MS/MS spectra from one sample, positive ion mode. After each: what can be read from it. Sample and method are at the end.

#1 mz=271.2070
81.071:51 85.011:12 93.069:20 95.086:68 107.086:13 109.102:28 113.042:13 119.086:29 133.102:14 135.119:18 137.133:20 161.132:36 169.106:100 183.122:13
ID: Ion formula C19H27O+; adduct and structure open. It comes off at 284 s.
Assigned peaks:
137.133 C10H17+
135.119 C10H15+
133.102 C10H13+
119.086 C9H11+
109.102 C8H13+
107.086 C8H11+
95.086 C7H11+
81.071 C6H9+

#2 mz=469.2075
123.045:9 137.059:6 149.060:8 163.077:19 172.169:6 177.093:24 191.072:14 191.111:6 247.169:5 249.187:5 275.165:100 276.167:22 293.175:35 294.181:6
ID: Ion C23H33O10+, likely [M+H]+ of C23H32O10; structure open. It comes off at 298 s.
Assigned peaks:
275.165 C17H23O3+
249.187 C16H25O2+
247.169 C16H23O2+
191.072 C11H11O3+
177.093 C11H13O2+
163.077 C10H11O2+
149.060 C9H9O2+
123.045 C7H7O2+
Candidates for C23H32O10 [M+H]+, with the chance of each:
COc1cc(OC2OC(C(=O)O)C(O)C(O)C2O)cc2c1C(=O)OC(C)CCCCCCC2 (in silico) 0.13
not listed 0.87

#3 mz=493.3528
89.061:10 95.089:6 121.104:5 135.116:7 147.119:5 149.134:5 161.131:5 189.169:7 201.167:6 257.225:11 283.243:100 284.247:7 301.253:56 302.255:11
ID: Fragments with one fitting formula: 149.134 C11H17+, 147.119 C11H15+, 89.061 C4H9O2+. It comes off at 333 s.

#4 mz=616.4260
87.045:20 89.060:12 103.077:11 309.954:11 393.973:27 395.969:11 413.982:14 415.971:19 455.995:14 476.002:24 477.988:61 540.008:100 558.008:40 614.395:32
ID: Fragments with one fitting formula: 103.077 C5H11O2+, 89.060 C4H9O2+, 87.045 C4H7O2+. It comes off at 391 s.

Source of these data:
Source: Homo sapiens
Acquired on: maXis
Study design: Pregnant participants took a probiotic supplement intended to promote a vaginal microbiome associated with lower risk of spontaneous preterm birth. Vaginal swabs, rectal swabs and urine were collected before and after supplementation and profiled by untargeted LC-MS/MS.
This injection: material: urine; method: C18 RP-UHPLC, positive, Bruker maXis Impact; treatment: after probiotic supplement; clinical group: pregnant
Data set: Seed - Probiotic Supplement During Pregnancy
